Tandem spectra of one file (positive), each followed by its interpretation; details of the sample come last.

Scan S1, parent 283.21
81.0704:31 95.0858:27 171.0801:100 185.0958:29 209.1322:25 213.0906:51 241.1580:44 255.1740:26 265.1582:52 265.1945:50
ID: Fragments with one fitting formula: 95.0858 C7H11+. Retention 48.1 min.

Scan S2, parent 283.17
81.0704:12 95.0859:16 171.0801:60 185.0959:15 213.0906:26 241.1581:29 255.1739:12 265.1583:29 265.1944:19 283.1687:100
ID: Fragments with one fitting formula: 95.0859 C7H11+. Retention 48.1 min.

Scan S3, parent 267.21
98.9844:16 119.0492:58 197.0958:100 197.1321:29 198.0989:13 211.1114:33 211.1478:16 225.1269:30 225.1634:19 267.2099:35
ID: No annotation. Retention 48.1 min.

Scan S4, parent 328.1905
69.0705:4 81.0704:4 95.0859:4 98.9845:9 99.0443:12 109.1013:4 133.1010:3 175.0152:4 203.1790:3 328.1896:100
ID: Fragments with one fitting formula: 133.1010 C10H13+, 109.1013 C8H13+, 99.0443 C5H7O2+, 95.0859 C7H11+. Retention 48.3 min.

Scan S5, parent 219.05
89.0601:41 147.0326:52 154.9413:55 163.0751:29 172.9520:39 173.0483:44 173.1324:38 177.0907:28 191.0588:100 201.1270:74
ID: No annotation. Retention 48.0 min.

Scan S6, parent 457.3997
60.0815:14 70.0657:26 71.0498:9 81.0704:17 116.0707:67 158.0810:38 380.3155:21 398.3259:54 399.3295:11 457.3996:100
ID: Fragments with one fitting formula: 158.0810 C7H12NO3+, 116.0707 C5H10NO2+. Retention 48.2 min.

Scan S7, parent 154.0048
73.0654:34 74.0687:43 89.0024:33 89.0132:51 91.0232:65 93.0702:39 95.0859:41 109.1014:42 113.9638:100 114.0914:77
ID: Not annotated. Retention 48.1 min.

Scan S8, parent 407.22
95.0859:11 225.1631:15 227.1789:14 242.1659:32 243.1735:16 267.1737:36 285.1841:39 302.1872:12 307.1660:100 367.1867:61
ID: Fragments with one fitting formula: 95.0859 C7H11+. Retention 48.1 min.

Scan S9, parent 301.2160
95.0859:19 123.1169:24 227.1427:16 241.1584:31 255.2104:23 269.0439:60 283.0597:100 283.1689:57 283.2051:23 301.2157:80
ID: Fragments with one fitting formula: 123.1169 C9H15+, 95.0859 C7H11+. Retention 48.2 min.

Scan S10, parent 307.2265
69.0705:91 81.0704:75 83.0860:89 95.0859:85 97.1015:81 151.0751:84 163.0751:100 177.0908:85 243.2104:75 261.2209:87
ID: Fragments with one fitting formula: 151.0751 C9H11O2+, 97.1015 C7H13+, 95.0859 C7H11+. Retention 48.2 min.

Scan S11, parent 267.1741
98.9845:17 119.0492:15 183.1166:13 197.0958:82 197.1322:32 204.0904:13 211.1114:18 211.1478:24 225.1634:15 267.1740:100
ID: Unassigned. Retention 48.3 min.

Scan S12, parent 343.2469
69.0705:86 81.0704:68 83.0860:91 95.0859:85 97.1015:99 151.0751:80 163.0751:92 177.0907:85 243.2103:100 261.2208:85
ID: Fragments with one fitting formula: 97.1015 C7H13+, 95.0859 C7H11+. Retention 48.2 min.

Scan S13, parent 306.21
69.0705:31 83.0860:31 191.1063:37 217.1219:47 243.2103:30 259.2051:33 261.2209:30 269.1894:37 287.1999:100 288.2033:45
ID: No annotation. Retention 48.3 min.

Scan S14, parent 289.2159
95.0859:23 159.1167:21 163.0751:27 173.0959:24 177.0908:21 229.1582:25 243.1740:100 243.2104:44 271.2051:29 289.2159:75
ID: Fragments with one fitting formula: 159.1167 C12H15+, 95.0859 C7H11+. Retention 48.2 min.

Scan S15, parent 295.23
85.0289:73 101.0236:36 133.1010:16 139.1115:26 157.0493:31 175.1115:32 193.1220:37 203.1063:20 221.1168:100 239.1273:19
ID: Not annotated. Retention 48.0 min.

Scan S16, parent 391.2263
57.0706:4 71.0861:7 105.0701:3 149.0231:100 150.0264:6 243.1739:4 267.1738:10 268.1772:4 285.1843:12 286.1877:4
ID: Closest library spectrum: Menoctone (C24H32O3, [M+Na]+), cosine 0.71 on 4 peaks; too weak to name it. Retention 48.2 min.

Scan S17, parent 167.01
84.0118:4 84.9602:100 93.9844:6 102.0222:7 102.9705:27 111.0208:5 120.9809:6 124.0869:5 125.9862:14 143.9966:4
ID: Likely calcium adduct ion: CaC3H8N2O2Na+. Confidence 0.86. Retention 48.1 min.

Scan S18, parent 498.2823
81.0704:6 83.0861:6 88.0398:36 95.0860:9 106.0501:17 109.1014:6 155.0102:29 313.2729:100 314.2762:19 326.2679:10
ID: Fragments with one fitting formula: 109.1014 C8H13+, 106.0501 C3H8NO3+. Retention 48.1 min.

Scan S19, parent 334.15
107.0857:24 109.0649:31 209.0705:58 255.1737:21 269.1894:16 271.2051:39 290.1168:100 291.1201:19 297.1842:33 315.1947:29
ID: Likely calcium adduct ion: CaC17H27N2Cl+. Confidence 0.53. Retention 48.3 min.

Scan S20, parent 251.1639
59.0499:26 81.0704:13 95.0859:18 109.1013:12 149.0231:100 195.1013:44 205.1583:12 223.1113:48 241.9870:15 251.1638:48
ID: Fragments with one fitting formula: 109.1013 C8H13+, 95.0859 C7H11+. Retention 48.3 min.

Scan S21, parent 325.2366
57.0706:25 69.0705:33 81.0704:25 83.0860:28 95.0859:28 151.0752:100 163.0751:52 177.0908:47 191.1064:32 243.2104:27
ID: Fragments with one fitting formula: 151.0752 C9H11O2+, 95.0859 C7H11+. Retention 48.2 min.

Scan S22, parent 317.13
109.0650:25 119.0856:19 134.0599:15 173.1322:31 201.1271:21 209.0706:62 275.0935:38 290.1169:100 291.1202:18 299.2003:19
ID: Likely calcium adduct ion: CaC14H24NO3Na+. Confidence 0.63. Retention 48.3 min.

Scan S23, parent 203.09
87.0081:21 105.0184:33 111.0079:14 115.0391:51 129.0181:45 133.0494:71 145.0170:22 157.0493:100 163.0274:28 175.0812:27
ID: Fragments with one fitting formula: 157.0493 C7H9O4+, 133.0494 C5H9O4+, 129.0181 C5H5O4+, 115.0391 C5H7O3+, 105.0184 C3H5O4+. Retention 48.2 min.

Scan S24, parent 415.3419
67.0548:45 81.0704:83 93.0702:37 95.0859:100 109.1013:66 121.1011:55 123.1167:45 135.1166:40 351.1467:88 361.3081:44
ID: Fragments with one fitting formula: 135.1166 C10H15+, 123.1167 C9H15+, 109.1013 C8H13+, 95.0859 C7H11+, 93.0702 C7H9+. Retention 48.1 min.

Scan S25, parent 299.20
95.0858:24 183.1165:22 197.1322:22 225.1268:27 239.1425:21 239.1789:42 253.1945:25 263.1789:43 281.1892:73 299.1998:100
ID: Fragments with one fitting formula: 95.0858 C7H11+. Retention 48.2 min.

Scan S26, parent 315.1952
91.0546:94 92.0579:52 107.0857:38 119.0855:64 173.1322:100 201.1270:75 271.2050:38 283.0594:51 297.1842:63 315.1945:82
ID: Fragments with one fitting formula: 173.1322 C13H17+, 119.0855 C9H11+, 107.0857 C8H11+, 91.0546 C7H7+. Possible markers: 91.0546 (benzyl or tropylium). Retention 48.3 min.

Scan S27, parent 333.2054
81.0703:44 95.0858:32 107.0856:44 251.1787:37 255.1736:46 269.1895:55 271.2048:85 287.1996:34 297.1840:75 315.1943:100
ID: Fragments with one fitting formula: 107.0856 C8H11+, 95.0858 C7H11+. Retention 48.2 min.

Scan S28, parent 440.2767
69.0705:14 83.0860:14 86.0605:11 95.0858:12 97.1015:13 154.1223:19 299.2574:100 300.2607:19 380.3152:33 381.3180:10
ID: Fragments with one fitting formula: 154.1223 C9H16NO+, 97.1015 C7H13+, 95.0858 C7H11+. Retention 48.1 min.

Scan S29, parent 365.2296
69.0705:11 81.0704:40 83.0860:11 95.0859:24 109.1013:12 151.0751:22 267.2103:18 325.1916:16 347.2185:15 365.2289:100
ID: Fragments with one fitting formula: 151.0751 C9H11O2+, 109.1013 C8H13+, 95.0859 C7H11+. Retention 48.3 min.

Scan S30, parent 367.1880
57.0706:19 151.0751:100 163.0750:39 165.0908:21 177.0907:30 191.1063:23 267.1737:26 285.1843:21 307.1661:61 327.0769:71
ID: Fragments with one fitting formula: 165.0908 C10H13O2+, 151.0751 C9H11O2+. Retention 48.1 min.

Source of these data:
Sample origin: Aspergillus wentii
Acquired on: Q Exactive
Study: FAC-MS A terreus
Accession: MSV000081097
